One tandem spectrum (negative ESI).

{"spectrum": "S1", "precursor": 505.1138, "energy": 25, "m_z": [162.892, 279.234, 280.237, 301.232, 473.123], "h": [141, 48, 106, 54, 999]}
Candidate ion formulas, none certain: C27H21O10- (score 0.22, explains 35%). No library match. It comes off at 3.0 min.

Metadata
Sample origin: Mus musculus
Acquired on: Thermo Q Exactive Plus Orbitrap
Run details: genotype: wild type; material: liver; method: negative mode, reversed phase C18; treatment: 24 h fasting, no NAC; chromatography: Reversed phase; ACQUITY UPLC CSH C18 (100 x 2.1mm,1.7um)
Study: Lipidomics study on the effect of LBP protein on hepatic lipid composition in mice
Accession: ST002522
